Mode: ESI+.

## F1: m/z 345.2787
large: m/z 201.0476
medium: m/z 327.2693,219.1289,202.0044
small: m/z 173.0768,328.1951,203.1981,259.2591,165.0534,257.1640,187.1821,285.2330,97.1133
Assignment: Composition C23H37O2+; not identified further. This scan alone may not settle the call. Retention time: 28.8 min.

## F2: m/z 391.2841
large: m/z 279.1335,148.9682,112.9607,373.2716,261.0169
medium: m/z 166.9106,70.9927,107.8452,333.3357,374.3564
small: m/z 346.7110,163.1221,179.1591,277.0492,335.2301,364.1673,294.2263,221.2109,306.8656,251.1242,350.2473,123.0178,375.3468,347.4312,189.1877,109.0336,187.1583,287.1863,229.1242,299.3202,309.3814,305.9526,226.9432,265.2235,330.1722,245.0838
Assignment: Ion formula probably C24H39O4+. Much of the strong signal is not assigned to this ion. Retention time: 29.4 min.

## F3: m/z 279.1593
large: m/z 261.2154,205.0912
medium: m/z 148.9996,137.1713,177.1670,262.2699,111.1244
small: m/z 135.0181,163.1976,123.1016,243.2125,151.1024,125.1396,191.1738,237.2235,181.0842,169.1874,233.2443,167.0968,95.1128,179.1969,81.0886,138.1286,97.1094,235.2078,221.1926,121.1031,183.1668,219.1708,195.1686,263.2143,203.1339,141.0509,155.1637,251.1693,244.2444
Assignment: Composition C16H23O4+; not identified further. This scan alone may not settle the call. Much of the strong signal is not assigned to this ion. Retention time: 28.3 min.

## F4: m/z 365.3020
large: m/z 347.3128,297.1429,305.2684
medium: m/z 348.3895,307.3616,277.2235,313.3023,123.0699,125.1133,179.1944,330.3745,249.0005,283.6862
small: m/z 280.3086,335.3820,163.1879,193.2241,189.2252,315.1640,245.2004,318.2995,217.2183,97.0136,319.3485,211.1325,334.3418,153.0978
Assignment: Ion formula probably C21H42NaO3+. Another ion of the same compound would help confirm this. Retention time: 29.4 min.

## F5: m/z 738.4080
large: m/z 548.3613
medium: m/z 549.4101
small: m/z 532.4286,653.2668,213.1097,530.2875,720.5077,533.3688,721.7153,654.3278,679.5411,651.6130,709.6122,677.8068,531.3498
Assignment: Tentative formulas, best first: C42H57N3NaO7+ 0.17. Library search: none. Retention time: 28.6 min.

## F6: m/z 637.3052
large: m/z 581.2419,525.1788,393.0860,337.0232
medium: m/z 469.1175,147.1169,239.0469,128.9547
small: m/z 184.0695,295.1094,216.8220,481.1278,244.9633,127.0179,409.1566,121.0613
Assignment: Tentatively CC(C)(C)c1ccc(OP2(=O)OCC3(CO2)COP(=O)(Oc2ccc(C(C)(C)C)cc2C(C)(C)C)OC3)c(C(C)(C)C)c1 or a related isomer (C33H50O8P2, [M+H]+). Class: Organic phosphoric acids and derivatives. Estimated probability 0.50. Retention time: 29.0 min.
Candidates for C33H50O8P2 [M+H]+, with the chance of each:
  CC(C)(C)c1ccc(OP2(=O)OCC3(CO2)COP(=O)(Oc2ccc(C(C)(C)C)cc2C(C)(C)C)OC3)c(C(C)(C)C)c1: 38%
  other: 62%
Peaks:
  147.1169: C11H15+
  239.0469: C11H12O4P+
  295.1094: C15H20O4P+
  337.0232: C11H15O8P2+
  393.0860: C15H23O8P2+
  469.1175: C21H27O8P2+
  525.1788: C25H35O8P2+
  581.2419: C29H43O8P2+ loss of C4H8

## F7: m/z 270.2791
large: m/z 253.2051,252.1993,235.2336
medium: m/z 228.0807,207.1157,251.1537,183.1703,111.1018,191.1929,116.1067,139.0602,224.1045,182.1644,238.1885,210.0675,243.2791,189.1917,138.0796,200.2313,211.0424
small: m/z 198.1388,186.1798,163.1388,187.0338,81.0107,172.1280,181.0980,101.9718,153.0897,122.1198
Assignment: Ion formula probably C17H36NO+. This scan alone may not settle the call. Retention time: 28.7 min.

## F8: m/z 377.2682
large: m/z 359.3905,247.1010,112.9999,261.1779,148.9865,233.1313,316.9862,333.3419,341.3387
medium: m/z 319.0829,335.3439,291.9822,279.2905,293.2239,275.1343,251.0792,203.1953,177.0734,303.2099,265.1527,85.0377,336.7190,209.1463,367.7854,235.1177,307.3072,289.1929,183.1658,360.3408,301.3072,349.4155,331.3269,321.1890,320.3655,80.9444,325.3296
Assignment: Ion formula probably C23H37O4+. This scan alone may not settle the call. Much of the strong signal is not assigned to this ion. Retention time: 29.1 min.

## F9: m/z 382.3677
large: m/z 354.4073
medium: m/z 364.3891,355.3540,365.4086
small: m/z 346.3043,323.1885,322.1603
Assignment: Ion formula probably C24H48NO2+. This scan alone may not settle the call. Much of the strong signal is not assigned to this ion. Retention time: 28.6 min.

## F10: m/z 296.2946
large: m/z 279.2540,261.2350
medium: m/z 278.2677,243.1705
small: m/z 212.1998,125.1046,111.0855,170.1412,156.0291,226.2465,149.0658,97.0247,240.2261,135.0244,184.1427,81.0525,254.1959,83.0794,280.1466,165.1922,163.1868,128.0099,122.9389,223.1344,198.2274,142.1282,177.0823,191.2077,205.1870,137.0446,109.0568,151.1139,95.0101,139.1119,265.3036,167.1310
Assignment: Composition C19H38NO+; not identified further. This scan alone may not settle the call. Retention time: 28.9 min.

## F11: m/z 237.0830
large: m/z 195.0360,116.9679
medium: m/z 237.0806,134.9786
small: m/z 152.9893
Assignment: Likely calcium adduct ion: CaC8H21O3S+. Estimated probability 0.93. Retention time: 29.0 min.

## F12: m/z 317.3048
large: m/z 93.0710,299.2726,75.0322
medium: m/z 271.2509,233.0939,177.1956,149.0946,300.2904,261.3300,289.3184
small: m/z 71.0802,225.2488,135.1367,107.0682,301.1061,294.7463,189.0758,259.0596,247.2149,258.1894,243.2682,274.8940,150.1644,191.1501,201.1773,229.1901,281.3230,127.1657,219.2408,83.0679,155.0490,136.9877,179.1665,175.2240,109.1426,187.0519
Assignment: Composition C19H41O3+; not identified further. This scan alone may not settle the call. Much of the strong signal is not assigned to this ion. Retention time: 28.6 min.

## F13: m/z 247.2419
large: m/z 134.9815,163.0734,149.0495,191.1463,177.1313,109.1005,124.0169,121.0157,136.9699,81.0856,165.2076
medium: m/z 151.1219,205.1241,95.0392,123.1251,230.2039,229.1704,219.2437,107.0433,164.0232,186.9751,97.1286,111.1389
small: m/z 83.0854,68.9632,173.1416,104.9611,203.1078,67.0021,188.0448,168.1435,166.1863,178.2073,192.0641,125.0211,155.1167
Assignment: Composition C18H31+; not identified further. This scan alone may not settle the call. Much of the strong signal is not assigned to this ion. Retention time: 28.3 min.

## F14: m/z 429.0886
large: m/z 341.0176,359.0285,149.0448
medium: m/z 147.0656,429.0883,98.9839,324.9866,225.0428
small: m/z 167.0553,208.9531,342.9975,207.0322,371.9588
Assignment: Reads as siloxane background ion. Estimated probability 0.95. Retention time: 28.9 min.

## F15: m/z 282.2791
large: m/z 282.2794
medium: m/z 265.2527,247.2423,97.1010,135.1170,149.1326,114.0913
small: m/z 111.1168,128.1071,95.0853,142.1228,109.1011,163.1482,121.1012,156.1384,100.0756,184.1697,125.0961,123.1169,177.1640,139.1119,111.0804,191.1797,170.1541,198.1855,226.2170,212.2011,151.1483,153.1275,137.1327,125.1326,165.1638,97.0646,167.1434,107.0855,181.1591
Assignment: A weak lead: FA 18:1 amide, C18H35NO, [M+H]+. Estimated probability 0.61. Retention time: 28.5 min.
Peaks:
  95.0853: C7H11+
  97.0646: C6H9O+
  97.1010: C7H13+
  100.0756: C5H10NO+
  107.0855: C8H11+
  109.1011: C8H13+
  111.0804: C7H11O+
  111.1168: C8H15+
  114.0913: C6H12NO+
  121.1012: C9H13+
  123.1169: C9H15+
  125.0961: C8H13O+
  125.1326: C9H17+
  128.1071: C7H14NO+
  135.1170: C10H15+
  137.1327: C10H17+
  139.1119: C9H15O+
  142.1228: C8H16NO+
  149.1326: C11H17+
  151.1483: C11H19+
  153.1275: C10H17O+
  156.1384: C9H18NO+
  165.1638: C12H21+
  167.1434: C11H19O+
  170.1541: C10H20NO+
  181.1591: C12H21O+
  184.1697: C11H22NO+ loss of C7H14
  198.1855: C12H24NO+ loss of C6H12
  212.2011: C13H26NO+ loss of C5H10
  226.2170: C14H28NO+ loss of C4H8
  247.2423: C18H31+ loss of H2O + NH3
  265.2527: C18H33O+ loss of NH3
  282.2794: C18H36NO+ (precursor)

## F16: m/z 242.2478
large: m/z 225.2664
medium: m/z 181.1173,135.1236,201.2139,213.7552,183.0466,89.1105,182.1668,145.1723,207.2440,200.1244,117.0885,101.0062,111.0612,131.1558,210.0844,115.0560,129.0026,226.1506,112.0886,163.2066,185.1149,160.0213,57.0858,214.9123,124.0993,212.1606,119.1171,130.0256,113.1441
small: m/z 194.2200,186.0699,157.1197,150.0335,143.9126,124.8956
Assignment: Ion formula probably C15H32NO+. This scan alone may not settle the call. Much of the strong signal is not assigned to this ion. Retention time: 28.3 min.

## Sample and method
Organism or sample type: Homo sapiens
Mass spectrometer: LTQ Orbitrap Velos
Sample: time: 7 hours; material: Calu-3 2B4 cells; method: lipidomics, positive mode; treatment: MERS-CoV delta4b mutant infection
Dataset: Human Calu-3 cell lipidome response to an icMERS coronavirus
